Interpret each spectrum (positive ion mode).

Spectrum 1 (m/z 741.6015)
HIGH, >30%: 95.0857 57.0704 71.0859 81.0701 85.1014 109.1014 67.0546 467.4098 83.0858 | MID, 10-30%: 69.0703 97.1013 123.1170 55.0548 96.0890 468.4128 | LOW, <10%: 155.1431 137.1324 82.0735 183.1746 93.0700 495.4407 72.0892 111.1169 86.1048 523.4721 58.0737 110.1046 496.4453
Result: Best ion formula, uncertain: C45H82NaO6+. Retention 6.3 min.
Fragment ions: 55.0548 C4H7+; 57.0704 C4H9+; 67.0546 C5H7+; 69.0703 C5H9+; 71.0859 C5H11+; 81.0701 C6H9+; 83.0858 C6H11+; 85.1014 C6H13+; 93.0700 C7H9+; 95.0857 C7H11+; 97.1013 C7H13+; 109.1014 C8H13+; 111.1169 C8H15+; 123.1170 C9H15+; 137.1324 C10H17+; 155.1431 C10H19O+; 183.1746 C12H23O+; 467.4098 C29H55O4+

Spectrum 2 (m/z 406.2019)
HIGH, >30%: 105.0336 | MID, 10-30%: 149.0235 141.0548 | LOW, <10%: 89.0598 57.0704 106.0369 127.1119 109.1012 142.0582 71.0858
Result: Formula candidates: C25H28NO4+ (score 0.78, explains 81%). The first would be C25H27NO4 as [M+H]+. If C25H28NO4+: fragments: 149.0235 C8H5O3+, 141.0548 C7H9O3+, 127.1119 C8H15O+, 109.1012 C8H13+, 105.0336 C7H5O+, 71.0858 C5H11+, 57.0704 C4H9+. Retention 6.3 min.

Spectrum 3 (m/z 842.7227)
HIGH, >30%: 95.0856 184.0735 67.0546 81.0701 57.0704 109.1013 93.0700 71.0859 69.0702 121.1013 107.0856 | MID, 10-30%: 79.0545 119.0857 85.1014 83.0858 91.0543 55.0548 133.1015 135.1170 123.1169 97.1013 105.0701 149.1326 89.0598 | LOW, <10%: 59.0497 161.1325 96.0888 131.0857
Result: By mass alone: 161.1325 C12H17+, 149.1326 C11H17+, 135.1170 C10H15+, 133.1015 C10H13+, 131.0857 C10H11+, 123.1169 C9H15+, 121.1013 C9H13+, 119.0857 C9H11+, 109.1013 C8H13+, 107.0856 C8H11+, 105.0701 C8H9+, 97.1013 C7H13+, 95.0856 C7H11+, 93.0700 C7H9+, 91.0543 C7H7+, 89.0598 C4H9O2+, 85.1014 C6H13+, 83.0858 C6H11+, 81.0701 C6H9+, 79.0545 C6H7+, 71.0859 C5H11+, 69.0702 C5H9+, 67.0546 C5H7+, 59.0497 C3H7O+, 57.0704 C4H9+, 55.0548 C4H7+. Retention 6.6 min.

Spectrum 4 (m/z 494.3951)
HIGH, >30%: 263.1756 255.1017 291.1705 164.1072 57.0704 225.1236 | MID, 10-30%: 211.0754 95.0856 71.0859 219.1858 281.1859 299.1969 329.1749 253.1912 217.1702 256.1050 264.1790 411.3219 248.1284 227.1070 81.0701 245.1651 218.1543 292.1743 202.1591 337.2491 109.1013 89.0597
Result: By mass alone: 164.1072 C10H14NO+, 109.1013 C8H13+, 95.0856 C7H11+, 89.0597 C4H9O2+, 81.0701 C6H9+, 71.0859 C5H11+, 57.0704 C4H9+. Retention 6.7 min.

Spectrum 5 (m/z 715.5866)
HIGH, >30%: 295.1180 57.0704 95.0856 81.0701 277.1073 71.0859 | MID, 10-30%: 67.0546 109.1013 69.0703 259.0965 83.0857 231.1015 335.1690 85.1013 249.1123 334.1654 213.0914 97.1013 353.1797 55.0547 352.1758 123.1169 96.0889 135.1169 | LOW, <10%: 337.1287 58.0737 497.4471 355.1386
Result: By mass alone: 135.1169 C10H15+, 123.1169 C9H15+, 109.1013 C8H13+, 97.1013 C7H13+, 95.0856 C7H11+, 85.1013 C6H13+, 83.0857 C6H11+, 81.0701 C6H9+, 71.0859 C5H11+, 69.0703 C5H9+, 67.0546 C5H7+, 57.0704 C4H9+, 55.0547 C4H7+. Retention 6.8 min.

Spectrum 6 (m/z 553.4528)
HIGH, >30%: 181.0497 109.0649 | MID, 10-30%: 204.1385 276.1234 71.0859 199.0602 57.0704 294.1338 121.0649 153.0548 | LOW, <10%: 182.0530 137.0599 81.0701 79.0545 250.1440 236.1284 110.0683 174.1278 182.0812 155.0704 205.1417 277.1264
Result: By mass alone: 153.0548 C8H9O3+, 137.0599 C8H9O2+, 121.0649 C8H9O+, 109.0649 C7H9O+, 81.0701 C6H9+, 79.0545 C6H7+, 71.0859 C5H11+, 57.0704 C4H9+. Retention 6.8 min.

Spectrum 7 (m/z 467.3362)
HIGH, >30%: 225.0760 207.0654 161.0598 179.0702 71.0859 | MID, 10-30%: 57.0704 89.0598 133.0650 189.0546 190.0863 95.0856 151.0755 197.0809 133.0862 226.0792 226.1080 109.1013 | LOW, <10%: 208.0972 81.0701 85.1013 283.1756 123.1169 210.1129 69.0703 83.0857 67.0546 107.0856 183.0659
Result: By mass alone: 151.0755 C9H11O2+, 133.0862 C6H13O3+, 123.1169 C9H15+, 109.1013 C8H13+, 107.0856 C8H11+, 95.0856 C7H11+, 89.0598 C4H9O2+, 85.1013 C6H13+, 83.0857 C6H11+, 81.0701 C6H9+, 71.0859 C5H11+, 69.0703 C5H9+, 67.0546 C5H7+, 57.0704 C4H9+. Retention 6.9 min.

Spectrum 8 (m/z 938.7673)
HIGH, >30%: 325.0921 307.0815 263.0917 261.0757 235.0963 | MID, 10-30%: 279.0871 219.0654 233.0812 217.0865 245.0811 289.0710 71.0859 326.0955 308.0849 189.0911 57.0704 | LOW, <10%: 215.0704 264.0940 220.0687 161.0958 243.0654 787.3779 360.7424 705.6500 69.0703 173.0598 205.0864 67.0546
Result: By mass alone: 71.0859 C5H11+, 57.0704 C4H9+. Retention 7.0 min.

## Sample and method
Sample origin: Mus musculus
MS platform: Q Exactive
Study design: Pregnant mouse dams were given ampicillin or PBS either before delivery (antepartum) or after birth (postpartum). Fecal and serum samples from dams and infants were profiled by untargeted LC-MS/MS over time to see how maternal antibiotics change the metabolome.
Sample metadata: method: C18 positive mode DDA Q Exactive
Project: Maternal Infant Mouse Antibiotics
